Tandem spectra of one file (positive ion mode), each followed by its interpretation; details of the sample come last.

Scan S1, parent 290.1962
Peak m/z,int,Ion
95.0862,0.14,C7H11+
97.0655,0.32,C6H9O+
99.0447,0.09,C5H7O2+
101.0604,0.22,C5H9O2+
115.0759,1.00,C6H11O2+
121.1015,0.09,C9H13+
123.0809,0.26,C8H11O+
129.0551,0.28,C6H9O3+
161.0602,0.14,
169.0865,0.11,
191.0593,0.14,
196.9205,0.16,
214.9309,0.10,
237.1125,0.14,
249.1014,0.13,
255.1231,0.11,
262.0709,0.17,
263.0806,0.13,
Annotation: Tentative composition C14H28NO5+. Confidence 0.81. RT 7.6 min.

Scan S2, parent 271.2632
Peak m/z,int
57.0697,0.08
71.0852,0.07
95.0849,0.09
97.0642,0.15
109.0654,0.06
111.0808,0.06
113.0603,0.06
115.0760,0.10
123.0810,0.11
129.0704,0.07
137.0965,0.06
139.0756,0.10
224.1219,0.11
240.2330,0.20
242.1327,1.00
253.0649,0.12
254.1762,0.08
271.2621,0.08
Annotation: Low-mass fragments fit 115.0760 C6H11O2+, 57.0697 C4H9+. Formula: undetermined. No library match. RT 7.6 min.

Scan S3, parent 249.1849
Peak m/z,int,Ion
59.0500,0.35,C3H7O+
95.0862,0.16,C7H11+
97.0655,0.19,C6H9O+
99.0447,0.35,C5H7O2+
101.0604,0.11,C5H9O2+
115.0395,0.20,
115.0758,0.12,C6H11O2+
133.0176,0.22,
150.0680,0.31,C9H10O2+•
151.0284,0.11,
161.0965,1.00,C11H13O+ (C5H12O lost)
171.0917,0.18,
185.1078,0.14,
190.1228,0.15,
191.0592,0.25,
231.2113,0.12,
232.0767,0.12,
247.0859,0.11,
Annotation: Tentative composition C16H25O2+. Confidence 0.85. RT 7.6 min.

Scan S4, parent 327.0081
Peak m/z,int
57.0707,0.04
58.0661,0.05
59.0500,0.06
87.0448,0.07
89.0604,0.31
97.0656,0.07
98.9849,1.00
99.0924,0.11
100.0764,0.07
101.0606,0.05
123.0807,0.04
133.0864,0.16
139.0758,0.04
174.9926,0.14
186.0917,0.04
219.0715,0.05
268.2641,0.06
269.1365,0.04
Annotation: Ion C9H19Cl3O4P+, likely [M+H]+ of C9H18Cl3O4P; structure open. RT 7.6 min.

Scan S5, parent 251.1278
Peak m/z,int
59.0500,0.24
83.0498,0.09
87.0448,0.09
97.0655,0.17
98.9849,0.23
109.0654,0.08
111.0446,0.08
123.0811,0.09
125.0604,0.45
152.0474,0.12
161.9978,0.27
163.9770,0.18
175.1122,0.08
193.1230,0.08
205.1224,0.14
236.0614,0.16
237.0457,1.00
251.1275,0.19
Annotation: Ion formula C14H19O4+; adduct and structure open. RT 7.6 min.

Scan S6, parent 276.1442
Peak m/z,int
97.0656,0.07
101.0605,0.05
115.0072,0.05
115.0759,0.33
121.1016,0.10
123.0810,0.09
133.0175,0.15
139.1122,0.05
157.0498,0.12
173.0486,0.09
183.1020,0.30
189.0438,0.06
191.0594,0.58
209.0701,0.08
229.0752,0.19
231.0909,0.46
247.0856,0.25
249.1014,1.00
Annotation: Low-mass fragments fit 123.0810 C8H11O+, 115.0759 C6H11O2+, 101.0605 C5H9O2+, 97.0656 C6H9O+. Formula: undetermined. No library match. RT 7.6 min.

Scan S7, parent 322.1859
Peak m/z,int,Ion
59.0501,0.15,C3H7O+
69.0708,0.17,C5H9+
95.0863,0.15,C7H11+
97.0655,0.65,C6H9O+
99.0448,0.14,C5H7O2+
101.0603,0.27,C5H9O2+
111.0810,0.14,C7H11O+
113.0604,0.16,C6H9O2+
115.0759,1.00,C6H11O2+
121.1016,0.15,C9H13+
123.0809,0.29,C8H11O+
130.9793,0.14,
155.1066,0.13,C9H15O2+
186.0920,0.13,
219.0719,0.20,
249.1014,0.19,
260.0746,0.13,
264.0661,0.50,
Annotation: Tentative composition C14H28NO7+. The call may need more than this one scan. Confidence 0.50. RT 7.6 min.

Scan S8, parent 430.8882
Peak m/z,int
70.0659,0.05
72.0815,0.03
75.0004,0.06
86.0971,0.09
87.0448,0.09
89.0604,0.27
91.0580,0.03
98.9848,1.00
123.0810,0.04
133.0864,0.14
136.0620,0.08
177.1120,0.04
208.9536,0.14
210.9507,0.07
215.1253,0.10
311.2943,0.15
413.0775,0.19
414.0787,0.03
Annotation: Low-mass fragments fit 133.0864 C6H13O3+, 89.0604 C4H9O2+, 87.0448 C4H7O2+, 86.0971 C5H12N+. Formula: undetermined. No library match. RT 7.6 min.

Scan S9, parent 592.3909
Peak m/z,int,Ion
59.0498,0.04,
70.0659,0.05,
72.0815,0.04,
84.0814,0.04,
86.0972,0.08,
87.0449,0.13,C4H7O2+
89.0604,1.00,C4H9O2+
90.0637,0.04,
91.0578,0.03,
120.0812,0.04,
129.1025,0.03,
131.0709,0.03,
133.0864,0.39,C6H13O3+
134.0896,0.03,
177.1130,0.05,C8H17O4+
309.2784,0.04,
Annotation: Ion C26H58NO13+, likely [M+NH4]+ of C26H54O13; structure open. Confidence 0.80. RT 7.6 min.
Possible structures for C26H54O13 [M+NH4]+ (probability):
- CCOCCOCCOCCOCCOCCOCCOCCOCCOCCOCCOCCOCCO: 0.16
- OCCOCCOCCOCCOCCOCCCCOCCOCCOCCOCCOCCOCCO: 0.09
- not listed: 0.75

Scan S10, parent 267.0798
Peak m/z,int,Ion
59.0500,0.05,C3H7O+
74.0972,0.04,
87.0448,0.05,C4H7O2+
89.0604,0.05,
97.0654,0.05,C6H9O+
99.0448,0.04,
115.0758,0.04,
123.0808,0.04,
179.1055,0.04,
194.0641,0.04,C10H12NOS+ (C2H3NO2 lost)
196.9207,0.06,
209.0789,0.08,
214.9309,0.03,
222.0589,0.03,
250.0775,1.00,C12H14N2O2S+•
251.0784,0.14,
252.0568,0.06,
267.0806,0.07,C12H15N2O3S+ precursor
Annotation: Ion C12H15N2O3S+, likely [M+H]+ of C12H14N2O3S; structure open. Confidence 0.84. RT 7.7 min.

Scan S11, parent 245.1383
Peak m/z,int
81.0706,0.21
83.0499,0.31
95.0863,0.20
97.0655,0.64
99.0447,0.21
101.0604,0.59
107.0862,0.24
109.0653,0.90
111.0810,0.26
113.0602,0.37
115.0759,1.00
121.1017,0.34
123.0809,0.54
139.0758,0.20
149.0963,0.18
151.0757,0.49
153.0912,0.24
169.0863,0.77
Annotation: Low-mass fragments fit 123.0809 C8H11O+, 121.1017 C9H13+, 115.0759 C6H11O2+, 113.0602 C6H9O2+, 111.0810 C7H11O+, 109.0653 C7H9O+, 107.0862 C8H11+, 101.0604 C5H9O2+, 99.0447 C5H7O2+, 97.0655 C6H9O+, 95.0863 C7H11+, 83.0499 C5H7O+, 81.0706 C6H9+. Formula: undetermined. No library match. RT 7.7 min.

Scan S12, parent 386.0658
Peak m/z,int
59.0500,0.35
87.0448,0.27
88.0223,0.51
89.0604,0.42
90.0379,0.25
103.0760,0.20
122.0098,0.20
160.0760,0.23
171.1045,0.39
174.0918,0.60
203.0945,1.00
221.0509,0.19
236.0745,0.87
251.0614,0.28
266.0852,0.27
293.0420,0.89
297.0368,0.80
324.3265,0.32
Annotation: Formula candidates: C14H16N3O8S+, score 0.82. The first would be C14H15N3O8S as [M+H]+. Assuming C14H16N3O8S+: assigned ions: 297.0368 C11H9N2O8+, 293.0420 C12H9N2O7+, 266.0852 C13H16NO3S+, 236.0745 C12H14NO2S+, 160.0760 C10H10NO+, 122.0098 C2H4NO5+, 103.0760 C5H11O2+, 90.0379 C3H8NS+, 89.0604 C4H9O2+, 88.0223 C3H6NS+, 87.0448 C4H7O2+, 59.0500 C3H7O+. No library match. RT 7.7 min.

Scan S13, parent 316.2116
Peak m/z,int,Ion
87.0447,0.10,C4H7O2+
95.0863,0.08,C7H11+
97.0655,0.13,C6H9O+
102.0920,1.00,C5H12NO+
107.0860,0.09,C8H11+
109.0654,0.10,C7H9O+
115.0759,0.24,C6H11O2+
123.0809,0.11,C8H11O+
123.1173,0.24,C9H15+
135.0808,0.09,C9H11O+
137.0602,0.09,C8H9O2+
153.0913,0.16,C9H13O2+
169.0865,0.07,C9H13O3+
177.0915,0.11,
195.1020,0.08,
212.1648,0.07,C12H22NO2+
252.0447,0.19,
316.2125,0.46,C16H30NO5+ precursor
Annotation: Tentative composition C16H30NO5+. The call may need more than this one scan. Confidence 0.65. RT 7.7 min.

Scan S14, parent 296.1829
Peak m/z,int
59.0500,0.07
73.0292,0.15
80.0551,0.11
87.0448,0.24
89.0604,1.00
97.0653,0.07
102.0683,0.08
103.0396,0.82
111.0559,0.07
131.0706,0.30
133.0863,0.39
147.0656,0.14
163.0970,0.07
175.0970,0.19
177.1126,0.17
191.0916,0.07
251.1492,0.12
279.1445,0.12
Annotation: Low-mass fragments fit 103.0396 C4H7O3+, 97.0653 C6H9O+, 89.0604 C4H9O2+, 87.0448 C4H7O2+, 73.0292 C3H5O2+, 59.0500 C3H7O+. Formula: undetermined. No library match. RT 7.7 min.

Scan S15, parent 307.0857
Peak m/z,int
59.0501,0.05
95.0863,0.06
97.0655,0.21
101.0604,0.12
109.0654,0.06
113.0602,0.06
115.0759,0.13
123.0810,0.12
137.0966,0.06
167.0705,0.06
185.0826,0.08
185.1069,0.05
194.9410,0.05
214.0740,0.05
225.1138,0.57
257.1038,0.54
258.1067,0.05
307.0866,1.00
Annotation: Low-mass fragments fit 137.0966 C9H13O+, 123.0810 C8H11O+, 115.0759 C6H11O2+, 113.0602 C6H9O2+, 109.0654 C7H9O+, 101.0604 C5H9O2+, 97.0655 C6H9O+, 95.0863 C7H11+, 59.0501 C3H7O+. Formula candidates: C13H15N4O3S+, score 0.19; C12H19O7S+, score 0.14. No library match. RT 7.7 min.

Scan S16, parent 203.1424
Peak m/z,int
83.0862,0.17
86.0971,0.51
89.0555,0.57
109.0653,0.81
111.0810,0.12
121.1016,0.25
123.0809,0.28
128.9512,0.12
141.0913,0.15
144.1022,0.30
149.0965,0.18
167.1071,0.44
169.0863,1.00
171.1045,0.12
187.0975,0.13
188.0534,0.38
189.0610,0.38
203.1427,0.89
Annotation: Low-mass fragments fit 123.0809 C8H11O+, 121.1016 C9H13+, 111.0810 C7H11O+, 109.0653 C7H9O+, 83.0862 C6H11+. Formula: undetermined. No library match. RT 7.7 min.

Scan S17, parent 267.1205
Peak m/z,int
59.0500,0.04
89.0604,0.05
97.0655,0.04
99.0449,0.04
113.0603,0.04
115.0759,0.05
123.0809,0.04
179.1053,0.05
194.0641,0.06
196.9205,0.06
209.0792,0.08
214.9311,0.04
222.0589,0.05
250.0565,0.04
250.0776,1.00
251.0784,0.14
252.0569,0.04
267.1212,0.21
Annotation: Ion formula C12H20NaO5+; adduct and structure open. This ion alone may not settle the call. Much of the strong signal is not assigned to this ion. RT 7.7 min.

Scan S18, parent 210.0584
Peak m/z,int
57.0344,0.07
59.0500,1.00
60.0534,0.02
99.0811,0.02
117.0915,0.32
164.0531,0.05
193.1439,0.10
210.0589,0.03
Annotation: Low-mass fragments fit 59.0500 C3H7O+, 57.0344 C3H5O+. Formula: undetermined. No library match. RT 7.7 min.

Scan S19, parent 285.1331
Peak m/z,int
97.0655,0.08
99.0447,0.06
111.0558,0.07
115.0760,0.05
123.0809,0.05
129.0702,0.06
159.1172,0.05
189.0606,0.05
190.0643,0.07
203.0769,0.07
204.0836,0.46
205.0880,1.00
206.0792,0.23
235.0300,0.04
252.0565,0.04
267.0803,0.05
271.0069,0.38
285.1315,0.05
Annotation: Low-mass fragments fit 159.1172 C12H15+, 129.0702 C10H9+, 115.0760 C6H11O2+, 111.0558 C5H7N2O+, 99.0447 C5H7O2+, 97.0655 C6H9O+. Formula: undetermined. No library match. RT 7.7 min.

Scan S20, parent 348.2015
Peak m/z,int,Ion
57.0708,0.54,C4H9+
85.1018,0.32,C6H13+
87.0449,0.54,C4H7O2+
89.0604,0.71,C4H9O2+
95.0864,0.46,C7H11+
97.0656,0.85,C6H9O+
101.0604,0.42,C5H9O2+
109.0654,0.44,C7H9O+
111.0811,0.35,C7H11O+
113.0605,0.34,C6H9O2+
115.0758,0.63,C6H11O2+
123.0810,0.46,C8H11O+
125.0605,0.27,C7H9O2+
129.0552,0.40,C6H9O3+
139.0757,0.32,C8H11O2+
149.0238,0.63,C8H5O3+
169.0865,1.00,C9H13O3+
185.0815,0.37,C9H13O4+
Annotation: Tentative composition C16H30NO7+. Confidence 0.57. RT 7.7 min.

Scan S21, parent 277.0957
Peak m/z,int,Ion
56.9655,0.09,
97.0656,0.10,C6H9O+
115.0070,0.13,
115.0759,0.47,
123.0809,0.09,C8H11O+
133.0177,0.35,
157.0500,0.18,C8H8NNaO+•
173.0490,0.14,C10H7NO2+•
183.1024,0.12,
189.0440,0.16,C11H6N2Na+ (C4H8O2 lost)
191.0595,1.00,C11H8N2Na+ (C4H6O2 lost)
203.0593,0.09,C12H8N2Na+ (C3H6O2 lost)
209.0703,0.15,C11H10N2NaO+ (C4H4O lost)
229.0751,0.24,C14H10N2Na+ (CH4O2 lost)
231.0907,0.41,C14H12N2Na+ (CH2O2 lost)
247.0858,0.24,C14H12N2NaO+ (CH2O lost)
249.1014,0.86,C14H14N2NaO+ (CO lost)
277.0964,0.15,C15H14N2NaO2+ precursor
Annotation: Tentative composition C15H14N2NaO2+. This ion alone may not settle the call. Confidence 0.77. RT 7.7 min.

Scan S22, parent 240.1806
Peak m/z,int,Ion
59.0500,0.78,C3H7O+
89.0604,0.07,C4H9O2+ (piece *COCCOC)
93.0706,0.04,C7H9+
95.0862,0.05,C7H11+
97.0655,0.06,C6H9O+
103.0760,1.00,C5H11O2+ (piece *CCOCCOC)
104.0793,0.04,
105.0340,0.05,
109.0654,0.05,C7H9O+
119.0861,0.04,C9H11+
121.1017,0.14,C9H13+
123.0809,0.18,C8H11O+
147.1020,0.12,C7H15O3+ (piece *CCOCCOCCOC)
159.1174,0.04,
163.0755,0.04,
163.1120,0.06,
181.0859,0.05,
183.1020,0.07,
Annotation: Likely Tetraglyme, COCCOCCOCCOCCOC (C10H22O5, [M+NH4]+). Confidence 0.77. RT 7.7 min.
Possible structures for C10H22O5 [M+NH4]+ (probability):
- Tetraglyme, COCCOCCOCCOCCOC: 0.77
- not listed: 0.23

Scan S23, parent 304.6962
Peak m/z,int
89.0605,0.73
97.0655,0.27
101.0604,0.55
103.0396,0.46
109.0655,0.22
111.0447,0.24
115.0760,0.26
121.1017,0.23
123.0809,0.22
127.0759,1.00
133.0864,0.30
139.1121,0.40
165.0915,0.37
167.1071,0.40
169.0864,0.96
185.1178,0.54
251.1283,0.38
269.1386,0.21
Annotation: Low-mass fragments fit 103.0396 C4H7O3+, 101.0604 C5H9O2+, 97.0655 C6H9O+, 89.0605 C4H9O2+. Formula: undetermined. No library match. RT 7.7 min.

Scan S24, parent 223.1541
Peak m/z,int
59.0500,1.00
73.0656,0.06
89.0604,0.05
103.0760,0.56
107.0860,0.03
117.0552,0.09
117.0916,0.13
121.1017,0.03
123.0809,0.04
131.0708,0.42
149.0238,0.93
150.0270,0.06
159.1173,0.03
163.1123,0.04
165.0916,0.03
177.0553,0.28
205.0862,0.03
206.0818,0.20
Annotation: [M+H]+ of C10H22O5; a weak lead is Tetraglyme, COCCOCCOCCOCCOC or something close to it. Much of the strong signal is not assigned to this ion. RT 7.7 min.

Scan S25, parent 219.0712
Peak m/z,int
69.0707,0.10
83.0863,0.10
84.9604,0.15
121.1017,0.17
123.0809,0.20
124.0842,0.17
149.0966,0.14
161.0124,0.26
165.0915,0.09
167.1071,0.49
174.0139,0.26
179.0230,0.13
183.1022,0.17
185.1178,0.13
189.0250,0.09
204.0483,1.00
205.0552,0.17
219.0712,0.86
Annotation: Mass differences fit C2H7N to 174.0139. Low-mass fragments fit 83.0863 C6H11+, 69.0707 C5H9+. Formula: undetermined. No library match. RT 7.7 min.

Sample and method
Source given for the study: environmental samples
Study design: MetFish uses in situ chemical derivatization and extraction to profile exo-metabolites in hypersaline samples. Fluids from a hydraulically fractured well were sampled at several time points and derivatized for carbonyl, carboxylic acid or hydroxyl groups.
Method: amino acid targeted analysis
Material: fracking fluid
Dataset: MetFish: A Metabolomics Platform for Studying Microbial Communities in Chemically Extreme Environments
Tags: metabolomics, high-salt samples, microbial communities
